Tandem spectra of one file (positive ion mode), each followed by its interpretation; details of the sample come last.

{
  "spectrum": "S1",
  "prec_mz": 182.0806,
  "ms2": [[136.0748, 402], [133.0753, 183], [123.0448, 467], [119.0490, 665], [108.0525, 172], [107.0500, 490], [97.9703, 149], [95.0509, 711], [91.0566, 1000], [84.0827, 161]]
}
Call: Ion formula C9H12NO3+; adduct and structure open. A better scan would help confirm this. Much of the strong signal is not assigned to this ion. Elutes at 0.7 min.

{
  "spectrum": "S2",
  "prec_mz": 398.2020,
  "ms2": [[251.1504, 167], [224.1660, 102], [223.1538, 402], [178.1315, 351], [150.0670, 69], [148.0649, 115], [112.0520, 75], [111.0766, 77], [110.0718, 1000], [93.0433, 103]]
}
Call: Likely formula C17H27N5O6 ([M+H]+, ion C17H28N5O6+). Elutes at 0.9 min.
Candidates for C17H27N5O6 [M+H]+, with the chance of each: CC(C)CC(N)C(=O)NC(Cc1cnc[nH]1)C(=O)NC(CCC(=O)O)C(=O)O 14% | CCC(C)C(NC(=O)C(N)Cc1cnc[nH]1)C(=O)NC(CCC(=O)O)C(=O)O 10% | CCC(C)C(NC(=O)C(CCC(=O)O)NC(=O)C(N)Cc1cnc[nH]1)C(=O)O 6% | CCC(C)C(NC(=O)C(N)Cc1cnc[nH]1)C(=O)NC(CC(=O)O)C(=O)OC (in silico) 3% | none of these 67%
Annotated peaks: 93.0433: C5H5N2+ | 110.0718: C5H8N3+

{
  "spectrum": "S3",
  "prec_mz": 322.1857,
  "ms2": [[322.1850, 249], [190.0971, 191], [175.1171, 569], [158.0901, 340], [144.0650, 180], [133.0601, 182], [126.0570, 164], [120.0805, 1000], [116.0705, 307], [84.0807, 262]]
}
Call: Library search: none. No formula scored well. Low-mass fragments fit 144.0650 C6H10NO3+, 116.0705 C5H10NO2+, 84.0807 C5H10N+. Elutes at 0.9 min.

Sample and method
Species: Solanum tuberosum
Mass spectrometer: maXis Impact
Sample: treatment: Baked; flesh color: Red; material: potato tuber; strain: All Red; method: C18 reversed-phase, positive polarity, maXis Impact
Data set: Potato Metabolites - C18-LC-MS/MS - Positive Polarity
